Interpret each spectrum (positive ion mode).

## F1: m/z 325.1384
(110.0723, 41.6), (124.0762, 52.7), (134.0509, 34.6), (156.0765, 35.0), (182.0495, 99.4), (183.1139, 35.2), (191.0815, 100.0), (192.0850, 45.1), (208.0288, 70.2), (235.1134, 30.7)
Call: Fragments with one fitting formula: 124.0762 C7H10NO+. No confident formula. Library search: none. Retention 3.2 min.

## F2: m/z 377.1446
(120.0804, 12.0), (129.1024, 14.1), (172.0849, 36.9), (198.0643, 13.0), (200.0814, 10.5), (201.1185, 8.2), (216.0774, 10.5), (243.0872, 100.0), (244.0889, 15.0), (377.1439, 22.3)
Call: Likely Riboflavin, Cc1cc2nc3c(=O)[nH]c(=O)nc-3n(CC(O)C(O)C(O)CO)c2cc1C (C17H20N4O6, [M+H]+). Likely class: Pteridines and derivatives. A better scan would help confirm this. Estimated probability 0.72. Retention 3.2 min.
Candidates for C17H20N4O6 [M+H]+, with the chance of each: Riboflavin, Cc1cc2nc3c(=O)[nH]c(=O)nc-3n(CC(O)C(O)C(O)CO)c2cc1C (0.72) | Cc1cc2nc(-c3nnco3)c(=O)n(CC(O)C(O)C(O)CO)c2cc1C (0.05) | Cc1cc2nc3[nH]c(=O)n(CC(O)C(O)C(O)CO)c(=O)c3nc2cc1C (0.05) | not listed (0.18)

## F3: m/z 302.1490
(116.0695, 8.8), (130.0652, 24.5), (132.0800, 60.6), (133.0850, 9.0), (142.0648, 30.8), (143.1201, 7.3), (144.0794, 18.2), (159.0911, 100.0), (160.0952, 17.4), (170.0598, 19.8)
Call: Likely trp-pro, NC(Cc1c[nH]c2ccccc12)C(=O)N1CCCC1C(=O)O or a close isomer (C16H19N3O3, [M+H]+). Likely class: Carboxylic acids and derivatives. Estimated probability 0.81. Retention 3.2 min.
Candidates for C16H19N3O3 [M+H]+, with the chance of each: trp-pro, NC(Cc1c[nH]c2ccccc12)C(=O)N1CCCC1C(=O)O (0.81) | not listed (0.19)

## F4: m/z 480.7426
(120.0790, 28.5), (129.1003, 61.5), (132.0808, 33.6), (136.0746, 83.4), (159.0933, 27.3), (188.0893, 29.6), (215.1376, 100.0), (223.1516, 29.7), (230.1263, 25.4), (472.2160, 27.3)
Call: Fragments with one fitting formula: 132.0808 C9H10N+. No confident formula. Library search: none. Retention 3.3 min.

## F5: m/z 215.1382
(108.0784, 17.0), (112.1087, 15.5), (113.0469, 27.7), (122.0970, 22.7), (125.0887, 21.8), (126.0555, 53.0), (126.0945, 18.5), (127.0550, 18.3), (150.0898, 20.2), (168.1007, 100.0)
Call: Ion formula probably C10H19N2O3+. Some main peaks are unassigned, so the spectrum may be mixed. Retention 3.3 min.

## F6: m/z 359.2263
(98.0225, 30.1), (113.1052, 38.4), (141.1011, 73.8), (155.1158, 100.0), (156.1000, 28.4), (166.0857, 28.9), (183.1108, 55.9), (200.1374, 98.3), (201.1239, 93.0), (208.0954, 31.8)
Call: Ion formula probably C16H31N4O5+. A better scan would help confirm this. Retention 3.4 min.

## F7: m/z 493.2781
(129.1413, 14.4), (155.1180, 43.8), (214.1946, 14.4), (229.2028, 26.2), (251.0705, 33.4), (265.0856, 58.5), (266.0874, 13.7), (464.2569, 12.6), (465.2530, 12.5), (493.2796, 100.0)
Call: Tentatively O=C1C2c3cc(ccc3OC2c2ccc(O)cc2)C2CC(O)=NCCCN1CCCCNCCCN2 or a related isomer (C28H36N4O4, [M+H]+). A better scan would help confirm this. Estimated probability 0.51. Retention 3.5 min.
Candidates for C28H36N4O4 [M+H]+, with the chance of each: O=C1C2c3cc(ccc3OC2c2ccc(O)cc2)C2CC(O)=NCCCN1CCCCNCCCN2 (0.28) | O=C1CC2NCCCNCCCCN(CCCN1)C(=O)C=Cc1ccc(O)c(c1)Oc1ccc2cc1 (0.10) | O=C1CC2NCCCNCCCCN(CCCN1)C(=O)C1c3c(cccc32)OC1c1ccc(O)cc1 (0.09) | O=C1CC2NCCCCNCCCN(CCCN1)C(=O)C1c3cc2ccc3OC1c1ccc(O)cc1 (0.05) | not listed (0.48)

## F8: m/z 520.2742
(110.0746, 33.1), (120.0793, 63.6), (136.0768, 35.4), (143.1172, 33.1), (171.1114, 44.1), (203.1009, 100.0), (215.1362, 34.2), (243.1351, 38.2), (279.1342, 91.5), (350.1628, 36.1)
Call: C25H38N5O7+; most likely C25H37N5O7 as [M+H]+. No structure assigned. Likely class: Polypeptides. A better scan would help confirm this. Estimated probability 0.86. Retention 3.5 min.

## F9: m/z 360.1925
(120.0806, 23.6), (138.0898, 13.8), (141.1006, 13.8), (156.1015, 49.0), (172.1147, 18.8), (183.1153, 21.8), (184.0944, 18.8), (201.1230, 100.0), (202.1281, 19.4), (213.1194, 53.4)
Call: Ion formula probably C19H26N3O4+. Estimated probability 0.69. Retention 3.5 min.

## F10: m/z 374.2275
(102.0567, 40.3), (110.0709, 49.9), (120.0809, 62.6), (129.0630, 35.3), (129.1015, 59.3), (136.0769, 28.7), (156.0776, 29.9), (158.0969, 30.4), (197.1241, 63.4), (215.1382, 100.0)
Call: Ion formula probably C17H32N3O6+. A better scan would help confirm this. Estimated probability 0.78. Retention 3.5 min.
Candidates for C17H31N3O6 [M+H]+, with the chance of each: Glu-Leu-Leu, CC(C)CC(NC(=O)C(CC(C)C)NC(=O)C(N)CCC(=O)O)C(=O)O (0.07) | Glu-Leu-Ile, CCC(C)C(NC(=O)C(CC(C)C)NC(=O)C(N)CCC(=O)O)C(=O)O (0.05) | CC(C)CC(NC(=O)C(CC(C)C)NC(=O)CCC(N)C(=O)O)C(=O)O (0.05) | Glu-Ile-Leu, CCC(C)C(NC(=O)C(N)CCC(=O)O)C(=O)NC(CC(C)C)C(=O)O (0.04) | not listed (0.79)

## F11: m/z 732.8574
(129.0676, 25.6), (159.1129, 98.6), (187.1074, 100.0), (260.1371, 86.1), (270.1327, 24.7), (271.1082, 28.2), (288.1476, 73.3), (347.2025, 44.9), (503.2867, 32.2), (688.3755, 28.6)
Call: No confident formula. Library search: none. Retention 3.5 min.

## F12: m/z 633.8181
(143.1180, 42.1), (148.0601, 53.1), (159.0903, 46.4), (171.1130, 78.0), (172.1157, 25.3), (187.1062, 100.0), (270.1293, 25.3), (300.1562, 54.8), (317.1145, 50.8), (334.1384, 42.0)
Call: No confident formula. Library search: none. Retention 3.5 min.

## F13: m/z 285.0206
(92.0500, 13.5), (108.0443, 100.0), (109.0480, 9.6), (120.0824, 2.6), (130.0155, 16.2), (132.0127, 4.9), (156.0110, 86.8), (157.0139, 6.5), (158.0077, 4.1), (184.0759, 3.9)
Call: Likely Sulfachloropyridazine, Nc1ccc(S(=O)(=O)Nc2ccc(Cl)nn2)cc1 (C10H9ClN4O2S, [M+H]+). Likely class: Benzene and substituted derivatives. Estimated probability 0.89. Retention 3.5 min.
Candidates for C10H9ClN4O2S [M+H]+, with the chance of each: Sulfachloropyridazine, Nc1ccc(S(=O)(=O)Nc2ccc(Cl)nn2)cc1 (0.89) | Sulfaclozine, Nc1ccc(S(=O)(=O)Nc2cncc(Cl)n2)cc1 (0.04) | not listed (0.07)

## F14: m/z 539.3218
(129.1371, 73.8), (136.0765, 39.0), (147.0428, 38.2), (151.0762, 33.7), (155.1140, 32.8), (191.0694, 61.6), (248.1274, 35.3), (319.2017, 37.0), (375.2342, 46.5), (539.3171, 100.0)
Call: C30H43N4O5+; most likely C30H42N4O5 as [M+H]+. No structure assigned. A better scan would help confirm this. Estimated probability 0.92. Retention 3.5 min.
Candidates for C30H42N4O5 [M+H]+, with the chance of each: COc1ccc(C=CC(=O)N2CCCCNCCCNC(c3ccc(O)cc3)CC(=O)NCCC2)cc1OC (in silico) (0.12) | not listed (0.88)

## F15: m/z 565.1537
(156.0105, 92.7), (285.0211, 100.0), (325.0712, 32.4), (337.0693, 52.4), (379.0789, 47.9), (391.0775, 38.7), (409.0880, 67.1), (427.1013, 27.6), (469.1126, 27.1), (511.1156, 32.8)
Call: No confident formula. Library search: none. Retention 3.6 min.

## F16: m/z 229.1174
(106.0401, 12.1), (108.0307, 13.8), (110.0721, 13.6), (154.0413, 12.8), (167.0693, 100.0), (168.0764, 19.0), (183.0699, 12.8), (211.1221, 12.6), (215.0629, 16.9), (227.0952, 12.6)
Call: Ion formula probably C10H17N2O4+. Estimated probability 0.66. Retention 3.6 min.

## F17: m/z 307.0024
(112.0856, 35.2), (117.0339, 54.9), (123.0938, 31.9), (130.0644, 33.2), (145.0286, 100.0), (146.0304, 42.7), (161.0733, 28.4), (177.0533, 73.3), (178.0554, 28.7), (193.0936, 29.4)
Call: The ion is C10H9ClN4NaO2S+. This ion alone may not settle the call. Some main peaks are unassigned, so the spectrum may be mixed. Retention 3.6 min.

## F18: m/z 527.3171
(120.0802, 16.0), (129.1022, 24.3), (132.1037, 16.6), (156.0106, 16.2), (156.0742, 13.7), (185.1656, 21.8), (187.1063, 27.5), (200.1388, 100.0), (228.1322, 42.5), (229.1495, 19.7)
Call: C24H43N6O7+; most likely C24H42N6O7 as [M+H]+. No structure assigned. Likely class: Polypeptides. A better scan would help confirm this. Estimated probability 0.86. Retention 3.6 min.

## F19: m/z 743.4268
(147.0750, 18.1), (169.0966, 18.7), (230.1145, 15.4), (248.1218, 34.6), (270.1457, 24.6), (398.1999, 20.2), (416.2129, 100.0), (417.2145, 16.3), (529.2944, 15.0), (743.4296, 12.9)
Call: C33H59N8O11+; most likely C33H58N8O11 as [M+H]+. No structure assigned. Estimated probability 0.81. Retention 3.6 min.

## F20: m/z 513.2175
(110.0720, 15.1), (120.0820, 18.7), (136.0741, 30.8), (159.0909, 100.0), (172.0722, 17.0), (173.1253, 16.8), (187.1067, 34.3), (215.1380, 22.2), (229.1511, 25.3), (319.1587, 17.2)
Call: Fragments with one fitting formula: 159.0909 C10H11N2+. Often a marker: 159.0909 (tryptophan immonium); isomers are possible. No confident formula. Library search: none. Retention 3.7 min.

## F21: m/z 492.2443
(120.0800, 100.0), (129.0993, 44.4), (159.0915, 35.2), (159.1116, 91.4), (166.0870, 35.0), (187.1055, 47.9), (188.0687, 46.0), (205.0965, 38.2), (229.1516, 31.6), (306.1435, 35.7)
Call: C23H34N5O7+; most likely C23H33N5O7 as [M+H]+. No structure assigned. A better scan would help confirm this. Estimated probability 0.93. Retention 3.7 min.
Candidates for C23H33N5O7 [M+H]+, with the chance of each: CC(C)C(NC(=O)C(N)CO)C(=O)NC(C(=O)NC(Cc1c[nH]c2ccccc12)C(=O)O)C(C)O (in silico) (0.16) | not listed (0.84)

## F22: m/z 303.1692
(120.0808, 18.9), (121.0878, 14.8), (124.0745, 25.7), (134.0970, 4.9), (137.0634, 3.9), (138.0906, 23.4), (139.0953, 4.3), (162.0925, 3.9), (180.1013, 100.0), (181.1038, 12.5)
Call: C17H23N2O3+; most likely C17H22N2O3 as [M+H]+. No structure assigned. A better scan would help confirm this. Estimated probability 0.74. Retention 3.7 min.

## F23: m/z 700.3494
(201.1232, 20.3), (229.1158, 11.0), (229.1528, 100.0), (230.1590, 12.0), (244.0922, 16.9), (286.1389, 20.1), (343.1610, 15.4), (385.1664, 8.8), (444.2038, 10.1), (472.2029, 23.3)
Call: Ion formula probably C30H50N7O12+. Estimated probability 0.69. Retention 3.8 min.

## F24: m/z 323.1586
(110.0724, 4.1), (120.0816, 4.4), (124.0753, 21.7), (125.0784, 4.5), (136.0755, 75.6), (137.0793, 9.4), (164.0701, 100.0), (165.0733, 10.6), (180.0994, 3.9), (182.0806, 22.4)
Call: Ion formula probably C16H23N2O5+. Estimated probability 0.51. Retention 3.8 min.

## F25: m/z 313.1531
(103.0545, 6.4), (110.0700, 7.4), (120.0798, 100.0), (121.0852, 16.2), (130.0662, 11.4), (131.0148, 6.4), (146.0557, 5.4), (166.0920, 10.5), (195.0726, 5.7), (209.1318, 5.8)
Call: Tentatively Phe-Phe, NC(Cc1ccccc1)C(=O)NC(Cc1ccccc1)C(=O)O or a related isomer (C18H20N2O3, [M+H]+). Likely class: Carboxylic acids and derivatives. Estimated probability 0.56. Retention 3.8 min.
Candidates for C18H20N2O3 [M+H]+, with the chance of each: Phe-Phe, NC(Cc1ccccc1)C(=O)NC(Cc1ccccc1)C(=O)O (0.56) | not listed (0.44)

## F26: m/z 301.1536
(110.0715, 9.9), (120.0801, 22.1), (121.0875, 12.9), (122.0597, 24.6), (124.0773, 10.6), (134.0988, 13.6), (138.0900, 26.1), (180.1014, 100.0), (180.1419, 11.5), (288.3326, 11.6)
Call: C17H21N2O3+; most likely C17H20N2O3 as [M+H]+. No structure assigned. Estimated probability 0.80. Retention 3.8 min.

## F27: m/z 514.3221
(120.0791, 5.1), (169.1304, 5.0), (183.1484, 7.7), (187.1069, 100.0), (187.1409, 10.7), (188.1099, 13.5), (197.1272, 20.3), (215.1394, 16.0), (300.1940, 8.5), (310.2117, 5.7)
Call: C24H44N5O7+; most likely C24H43N5O7 as [M+H]+. No structure assigned. Estimated probability 0.73. Retention 3.8 min.

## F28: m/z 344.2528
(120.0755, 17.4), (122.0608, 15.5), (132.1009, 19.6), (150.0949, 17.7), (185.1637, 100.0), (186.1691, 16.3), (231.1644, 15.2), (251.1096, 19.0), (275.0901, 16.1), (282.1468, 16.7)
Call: Ion formula probably C17H34N3O4+. A better scan would help confirm this. Retention 3.9 min.

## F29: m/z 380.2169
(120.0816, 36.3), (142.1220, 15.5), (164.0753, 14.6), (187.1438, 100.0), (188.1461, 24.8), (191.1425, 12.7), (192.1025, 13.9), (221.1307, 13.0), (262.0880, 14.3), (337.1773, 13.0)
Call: Ion formula probably C19H30N3O5+. Estimated probability 0.53. Retention 3.9 min.
Candidates for C19H29N3O5 [M+H]+, with the chance of each: Phe-Ile-Thr, CCC(C)C(NC(=O)C(N)Cc1ccccc1)C(=O)NC(C(=O)O)C(C)O (0.06) | Thr-Leu-Phe, CC(C)CC(NC(=O)C(N)C(C)O)C(=O)NC(Cc1ccccc1)C(=O)O (0.06) | Thr-Ile-Phe, CCC(C)C(NC(=O)C(N)C(C)O)C(=O)NC(Cc1ccccc1)C(=O)O (0.04) | not listed (0.84)

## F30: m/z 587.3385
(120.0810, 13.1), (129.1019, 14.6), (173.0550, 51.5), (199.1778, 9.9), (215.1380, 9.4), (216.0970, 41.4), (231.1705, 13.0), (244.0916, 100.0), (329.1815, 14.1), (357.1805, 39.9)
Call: Ion formula probably C26H47N6O9+. Estimated probability 0.78. Retention 3.9 min.

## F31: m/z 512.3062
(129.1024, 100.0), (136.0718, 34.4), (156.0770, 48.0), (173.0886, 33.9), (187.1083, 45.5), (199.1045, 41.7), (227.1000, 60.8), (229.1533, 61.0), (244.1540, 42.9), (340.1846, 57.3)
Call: Fragments with one fitting formula: 129.1024 C6H13N2O+. No confident formula. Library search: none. Retention 4.0 min.

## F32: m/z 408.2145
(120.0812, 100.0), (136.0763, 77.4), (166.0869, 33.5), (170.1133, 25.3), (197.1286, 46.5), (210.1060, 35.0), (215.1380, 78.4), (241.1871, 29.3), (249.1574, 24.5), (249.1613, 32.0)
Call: Ion formula probably C20H30N3O6+. A better scan would help confirm this. Estimated probability 0.86. Retention 4.0 min.
Candidates for C20H29N3O6 [M+H]+, with the chance of each: Glu-Ile-Phe, CCC(C)C(NC(=O)C(N)CCC(=O)O)C(=O)NC(Cc1ccccc1)C(=O)O (0.12) | Glu-Leu-Phe, CC(C)CC(NC(=O)C(N)CCC(=O)O)C(=O)NC(Cc1ccccc1)C(=O)O (0.06) | not listed (0.82)

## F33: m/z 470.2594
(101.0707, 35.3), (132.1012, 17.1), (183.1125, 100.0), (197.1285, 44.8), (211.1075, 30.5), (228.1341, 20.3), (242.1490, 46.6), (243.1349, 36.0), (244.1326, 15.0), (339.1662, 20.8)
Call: C21H36N5O7+; most likely C21H35N5O7 as [M+H]+. No structure assigned. Estimated probability 0.83. Retention 4.0 min.
Candidates for C21H35N5O7 [M+H]+, with the chance of each: CC(C)CC(NC(=O)C(CCC(N)=O)NC(=O)C(NC(=O)C1CCC(=O)N1)C(C)C)C(=O)O (in silico) (0.08) | CCC(C)C(NC(=O)C(CCC(N)=O)NC(=O)C(NC(=O)C1CCC(=O)N1)C(C)C)C(=O)O (in silico) (0.07) | not listed (0.85)

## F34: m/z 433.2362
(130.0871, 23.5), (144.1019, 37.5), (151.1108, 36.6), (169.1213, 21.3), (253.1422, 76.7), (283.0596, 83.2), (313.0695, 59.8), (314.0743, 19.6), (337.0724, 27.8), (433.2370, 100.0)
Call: Ion formula probably C20H37N2O6S+. A better scan would help confirm this. Retention 4.0 min.

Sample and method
Listed for the study as a whole: Homo sapiens, Rattus norvegicus
Mass spectrometer: maXis
Preparation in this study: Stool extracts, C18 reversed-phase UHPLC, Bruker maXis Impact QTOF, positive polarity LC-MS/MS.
Sample metadata: method: C18 RP-UHPLC, positive mode, Bruker maXis Impact; material: stool
Project: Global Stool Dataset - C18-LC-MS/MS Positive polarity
